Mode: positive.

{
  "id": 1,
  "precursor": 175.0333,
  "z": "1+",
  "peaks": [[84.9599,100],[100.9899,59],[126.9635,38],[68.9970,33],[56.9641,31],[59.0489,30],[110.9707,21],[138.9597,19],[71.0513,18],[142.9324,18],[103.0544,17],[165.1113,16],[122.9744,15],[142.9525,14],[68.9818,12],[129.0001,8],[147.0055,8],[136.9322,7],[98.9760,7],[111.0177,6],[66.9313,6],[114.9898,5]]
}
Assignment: Unassigned. Elutes at 466 s.

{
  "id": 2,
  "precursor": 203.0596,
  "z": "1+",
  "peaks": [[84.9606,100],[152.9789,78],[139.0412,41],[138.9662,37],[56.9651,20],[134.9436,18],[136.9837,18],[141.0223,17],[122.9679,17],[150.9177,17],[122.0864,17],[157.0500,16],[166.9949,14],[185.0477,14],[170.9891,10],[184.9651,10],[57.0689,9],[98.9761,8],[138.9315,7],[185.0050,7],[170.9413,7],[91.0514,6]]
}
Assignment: Precursor loses H2O to 185.0477. Elutes at 479 s.

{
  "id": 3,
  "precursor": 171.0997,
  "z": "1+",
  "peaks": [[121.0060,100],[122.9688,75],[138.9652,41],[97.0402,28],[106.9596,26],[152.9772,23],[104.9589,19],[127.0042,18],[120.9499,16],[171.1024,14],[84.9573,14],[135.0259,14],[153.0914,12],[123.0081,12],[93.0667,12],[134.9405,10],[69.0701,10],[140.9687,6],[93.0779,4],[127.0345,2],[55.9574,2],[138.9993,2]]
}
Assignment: Not annotated. Elutes at 487 s.

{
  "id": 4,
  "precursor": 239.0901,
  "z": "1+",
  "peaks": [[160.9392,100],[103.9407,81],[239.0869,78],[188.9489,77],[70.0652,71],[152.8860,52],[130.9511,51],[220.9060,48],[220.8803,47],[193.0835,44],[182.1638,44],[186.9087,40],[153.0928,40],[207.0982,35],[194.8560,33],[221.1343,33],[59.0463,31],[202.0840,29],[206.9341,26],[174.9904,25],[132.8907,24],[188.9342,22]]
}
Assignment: Precursor loses CH2O2 to 193.0835. Elutes at 488 s.

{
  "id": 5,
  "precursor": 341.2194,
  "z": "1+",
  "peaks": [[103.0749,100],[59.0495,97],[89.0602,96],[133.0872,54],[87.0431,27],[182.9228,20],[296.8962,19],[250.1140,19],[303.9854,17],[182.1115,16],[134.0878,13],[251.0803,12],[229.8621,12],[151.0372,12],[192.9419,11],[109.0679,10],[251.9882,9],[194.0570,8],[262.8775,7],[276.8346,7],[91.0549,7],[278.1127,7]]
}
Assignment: Likely formula C15H32O8 ([M+H]+, ion C15H33O8+). A better scan would help confirm this. Elutes at 488 s.
Possible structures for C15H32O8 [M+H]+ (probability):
  COCCOCCOCCOCCOCCOCCOCCO, p=0.45
  not listed, p=0.55
Fragment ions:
  133.0872 = C6H13O3+
  103.0749 = C5H11O2+
  91.0549 = C7H7+
  89.0602 = C4H9O2+
  59.0495 = C3H7O+

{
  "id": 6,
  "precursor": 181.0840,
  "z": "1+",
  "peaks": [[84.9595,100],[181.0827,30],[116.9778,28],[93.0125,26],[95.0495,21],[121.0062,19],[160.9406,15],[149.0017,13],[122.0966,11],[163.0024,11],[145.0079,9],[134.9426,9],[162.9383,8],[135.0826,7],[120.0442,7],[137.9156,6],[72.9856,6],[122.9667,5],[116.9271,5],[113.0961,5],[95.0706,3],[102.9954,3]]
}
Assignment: No confident match or formula. Elutes at 490 s.

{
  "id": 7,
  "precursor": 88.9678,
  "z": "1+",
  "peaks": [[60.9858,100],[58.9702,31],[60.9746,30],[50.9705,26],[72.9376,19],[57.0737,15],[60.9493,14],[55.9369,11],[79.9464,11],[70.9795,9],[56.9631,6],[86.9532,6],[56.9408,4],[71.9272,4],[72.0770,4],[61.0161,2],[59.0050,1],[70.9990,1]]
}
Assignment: Reads as inorganic or metal-containing ion. Elutes at 494 s.

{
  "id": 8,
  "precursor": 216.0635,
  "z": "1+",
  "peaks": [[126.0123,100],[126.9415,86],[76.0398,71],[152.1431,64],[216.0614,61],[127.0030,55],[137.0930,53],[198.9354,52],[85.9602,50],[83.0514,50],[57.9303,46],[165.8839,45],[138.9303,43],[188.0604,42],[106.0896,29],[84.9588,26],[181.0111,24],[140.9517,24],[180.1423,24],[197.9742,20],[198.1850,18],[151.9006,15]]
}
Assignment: No confident match or formula. Elutes at 497 s.

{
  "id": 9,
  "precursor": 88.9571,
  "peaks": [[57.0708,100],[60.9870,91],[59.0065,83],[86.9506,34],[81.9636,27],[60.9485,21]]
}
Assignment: Reads as inorganic or metal-containing ion. Elutes at 501 s.

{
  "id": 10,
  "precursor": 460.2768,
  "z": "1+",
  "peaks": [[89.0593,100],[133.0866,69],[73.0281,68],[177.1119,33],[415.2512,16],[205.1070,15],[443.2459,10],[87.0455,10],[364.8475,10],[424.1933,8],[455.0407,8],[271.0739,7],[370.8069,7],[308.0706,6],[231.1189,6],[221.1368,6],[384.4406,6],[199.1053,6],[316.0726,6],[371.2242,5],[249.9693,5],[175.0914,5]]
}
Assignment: Tentative composition C19H42NO11+. Another ion of the same compound would help confirm this. Elutes at 524 s.
Fragment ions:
  205.1070 = C9H17O5+
  177.1119 = C8H17O4+
  133.0866 = C6H13O3+
  89.0593 = C4H9O2+
  73.0281 = C3H5O2+

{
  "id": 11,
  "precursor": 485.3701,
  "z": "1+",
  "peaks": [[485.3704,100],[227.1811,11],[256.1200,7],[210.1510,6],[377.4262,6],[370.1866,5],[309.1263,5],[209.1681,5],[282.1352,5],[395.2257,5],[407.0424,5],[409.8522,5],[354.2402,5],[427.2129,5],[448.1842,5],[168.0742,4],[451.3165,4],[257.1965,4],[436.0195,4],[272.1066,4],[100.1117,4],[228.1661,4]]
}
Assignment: No annotation. Elutes at 533 s.

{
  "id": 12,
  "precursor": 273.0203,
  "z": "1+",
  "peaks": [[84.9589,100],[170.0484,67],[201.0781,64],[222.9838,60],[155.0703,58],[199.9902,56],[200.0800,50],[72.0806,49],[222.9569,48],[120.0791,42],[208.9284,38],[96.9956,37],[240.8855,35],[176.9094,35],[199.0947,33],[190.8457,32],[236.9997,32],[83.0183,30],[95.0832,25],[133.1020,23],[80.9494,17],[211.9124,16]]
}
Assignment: Precursor loses 2 H2O to 236.9997. Elutes at 535 s.

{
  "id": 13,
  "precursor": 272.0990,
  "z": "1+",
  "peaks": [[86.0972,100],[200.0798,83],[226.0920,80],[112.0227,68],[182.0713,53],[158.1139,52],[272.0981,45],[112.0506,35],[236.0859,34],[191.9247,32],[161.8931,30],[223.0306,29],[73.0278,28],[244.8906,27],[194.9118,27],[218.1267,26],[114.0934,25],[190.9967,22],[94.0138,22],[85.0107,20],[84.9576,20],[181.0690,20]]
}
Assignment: Precursor loses CH2O2 to 226.0920. Elutes at 537 s.

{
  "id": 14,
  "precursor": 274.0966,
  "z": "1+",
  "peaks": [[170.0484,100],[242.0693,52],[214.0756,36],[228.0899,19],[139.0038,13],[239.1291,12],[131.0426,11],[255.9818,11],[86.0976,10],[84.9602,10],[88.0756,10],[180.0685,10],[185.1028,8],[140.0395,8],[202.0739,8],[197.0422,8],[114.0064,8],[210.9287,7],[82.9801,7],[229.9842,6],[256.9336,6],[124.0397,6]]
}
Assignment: Candidate ion formulas, none certain: C8H20NO7S+ (score 0.26, explains 48%). Precursor loses CH4O to 242.0693, CH2O2 to 228.0899, C2H4O2 to 214.0756. Elutes at 538 s.

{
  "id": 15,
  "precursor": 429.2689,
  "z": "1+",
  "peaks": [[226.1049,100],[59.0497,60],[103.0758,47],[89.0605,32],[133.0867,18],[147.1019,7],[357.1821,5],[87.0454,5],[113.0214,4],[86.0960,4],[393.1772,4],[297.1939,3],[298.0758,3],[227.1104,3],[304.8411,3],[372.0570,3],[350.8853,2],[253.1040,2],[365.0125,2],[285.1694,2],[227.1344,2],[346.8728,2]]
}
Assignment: Tentatively nonaethylene glycol monomethyl ether, COCCOCCOCCOCCOCCOCCOCCOCCOCCO (C19H40O10, [M+H]+). Likely class: Organooxygen compounds. Elutes at 539 s.
Possible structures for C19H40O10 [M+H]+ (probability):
  nonaethylene glycol monomethyl ether, COCCOCCOCCOCCOCCOCCOCCOCCOCCO, p=0.66
  not listed, p=0.34
Fragment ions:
  147.1019 = C7H15O3+
  133.0867 = C6H13O3+
  103.0758 = C5H11O2+
  89.0605 = C4H9O2+
  59.0497 = C3H7O+

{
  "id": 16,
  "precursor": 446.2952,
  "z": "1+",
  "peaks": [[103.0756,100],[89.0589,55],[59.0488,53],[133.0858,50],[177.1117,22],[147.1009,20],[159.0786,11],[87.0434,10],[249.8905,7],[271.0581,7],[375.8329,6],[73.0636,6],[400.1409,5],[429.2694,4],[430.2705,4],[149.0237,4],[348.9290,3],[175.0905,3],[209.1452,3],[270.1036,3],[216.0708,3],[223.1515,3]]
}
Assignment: No confident match or formula. Elutes at 539 s.

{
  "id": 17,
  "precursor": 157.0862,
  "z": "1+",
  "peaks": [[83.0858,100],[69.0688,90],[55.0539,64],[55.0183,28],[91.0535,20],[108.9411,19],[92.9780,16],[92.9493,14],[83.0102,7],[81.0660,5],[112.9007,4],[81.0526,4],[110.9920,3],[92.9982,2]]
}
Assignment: Tentative composition C8H13O3+. The call may need more than this one scan. Elutes at 544 s.
Fragment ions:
  91.0535 = C7H7+ (CH6O3 lost)
  83.0858 = C6H11+ (C2H2O3 lost)
  55.0539 = C4H7+ (C4H6O3 lost)
  55.0183 = C3H3O+ (C5H10O2 lost)

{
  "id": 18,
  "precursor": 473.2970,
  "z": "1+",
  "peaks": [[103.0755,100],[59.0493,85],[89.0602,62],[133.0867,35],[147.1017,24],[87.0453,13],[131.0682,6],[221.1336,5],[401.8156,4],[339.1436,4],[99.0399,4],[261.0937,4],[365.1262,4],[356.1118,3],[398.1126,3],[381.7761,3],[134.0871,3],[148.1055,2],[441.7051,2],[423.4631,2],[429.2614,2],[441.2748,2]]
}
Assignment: Tentatively COCCOCCOCCOCCOCCOCCOCCOCCOCCOCCO (C21H44O11, [M+H]+). Likely class: Organooxygen compounds. Elutes at 561 s.
Possible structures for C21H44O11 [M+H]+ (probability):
  COCCOCCOCCOCCOCCOCCOCCOCCOCCOCCO, p=0.52
  not listed, p=0.48
Fragment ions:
  221.1336 = C17H17+
  147.1017 = C7H15O3+
  133.0867 = C6H13O3+
  103.0755 = C5H11O2+
  89.0602 = C4H9O2+
  59.0493 = C3H7O+

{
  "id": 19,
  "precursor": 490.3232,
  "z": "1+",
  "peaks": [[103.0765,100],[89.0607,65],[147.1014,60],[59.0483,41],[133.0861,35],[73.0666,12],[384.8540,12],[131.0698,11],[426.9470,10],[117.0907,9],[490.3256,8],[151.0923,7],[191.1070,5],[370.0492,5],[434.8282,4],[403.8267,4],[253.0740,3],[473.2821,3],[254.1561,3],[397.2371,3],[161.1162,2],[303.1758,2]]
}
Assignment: Tentative composition C21H48NO11+. Another ion of the same compound would help confirm this. Elutes at 563 s.
Fragment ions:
  490.3256 = precursor
  191.1070 = C12H15O2+
  147.1014 = C7H15O3+
  133.0861 = C6H13O3+
  131.0698 = C6H11O3+
  117.0907 = C6H13O2+
  103.0765 = C5H11O2+
  89.0607 = C4H9O2+
  59.0483 = C3H7O+

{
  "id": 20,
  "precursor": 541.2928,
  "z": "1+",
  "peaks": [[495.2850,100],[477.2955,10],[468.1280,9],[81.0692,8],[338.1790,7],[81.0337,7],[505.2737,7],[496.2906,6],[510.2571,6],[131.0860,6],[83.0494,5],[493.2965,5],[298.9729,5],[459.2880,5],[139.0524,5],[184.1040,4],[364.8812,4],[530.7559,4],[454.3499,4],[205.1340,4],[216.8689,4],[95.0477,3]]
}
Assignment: Tentative composition C30H41N2O7+. Elutes at 577 s.
Fragment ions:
  495.2850 = C29H39N2O5+ (CH2O2 lost)
  459.2880 = C26H39N2O5+ (C4H2O2 lost)
  131.0860 = C10H11+
  83.0494 = C5H7O+
  81.0692 = C6H9+
  81.0337 = C5H5O+

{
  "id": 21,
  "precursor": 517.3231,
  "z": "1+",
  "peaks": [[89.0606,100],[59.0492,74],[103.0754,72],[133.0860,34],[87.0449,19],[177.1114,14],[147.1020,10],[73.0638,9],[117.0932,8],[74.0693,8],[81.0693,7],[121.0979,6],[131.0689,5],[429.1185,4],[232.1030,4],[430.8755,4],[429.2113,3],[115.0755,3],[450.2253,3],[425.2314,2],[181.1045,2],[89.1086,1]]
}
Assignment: Tentatively COCCOCCOCCOCCOCCOCCOCCOCCOCCOCCOCCO (C23H48O12, [M+H]+). Likely class: Organooxygen compounds. Elutes at 579 s.
Possible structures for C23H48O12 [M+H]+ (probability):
  COCCOCCOCCOCCOCCOCCOCCOCCOCCOCCOCCO, p=0.63
  not listed, p=0.37
Fragment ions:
  147.1020 = C7H15O3+
  133.0860 = C6H13O3+
  103.0754 = C5H11O2+
  89.0606 = C4H9O2+
  87.0449 = C4H7O2+
  81.0693 = C6H9+
  59.0492 = C3H7O+

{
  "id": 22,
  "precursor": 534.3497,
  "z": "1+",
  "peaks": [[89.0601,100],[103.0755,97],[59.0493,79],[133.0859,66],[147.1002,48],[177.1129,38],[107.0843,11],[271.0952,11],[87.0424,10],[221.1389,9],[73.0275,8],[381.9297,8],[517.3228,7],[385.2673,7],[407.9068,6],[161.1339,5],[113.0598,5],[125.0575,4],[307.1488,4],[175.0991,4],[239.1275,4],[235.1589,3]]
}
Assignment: Likely COCCOCCOCCOCCOCCOCCOCCOCCOCCOCCOCCO (C23H48O12, [M+NH4]+). Likely class: Organooxygen compounds. Elutes at 580 s.
Possible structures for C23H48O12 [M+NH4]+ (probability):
  COCCOCCOCCOCCOCCOCCOCCOCCOCCOCCOCCO, p=0.71
  not listed, p=0.29
Fragment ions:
  517.3228 = C23H49O12+ (NH3 lost)
  221.1389 = C10H21O5+
  177.1129 = C8H17O4+
  133.0859 = C6H13O3+
  113.0598 = C6H9O2+
  103.0755 = C5H11O2+
  89.0601 = C4H9O2+
  59.0493 = C3H7O+

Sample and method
Organism: Mus musculus
Mass spectrometer: 6545 Q-TOF LC/MS
Treatment: untreated
Material: bronchoalveolar lavage fluid
Latitude and longitude as deposited: 40.00 N, 83.02 W
Extract: chloroform-methanol-water (1:3:1)
Health: healthy
Data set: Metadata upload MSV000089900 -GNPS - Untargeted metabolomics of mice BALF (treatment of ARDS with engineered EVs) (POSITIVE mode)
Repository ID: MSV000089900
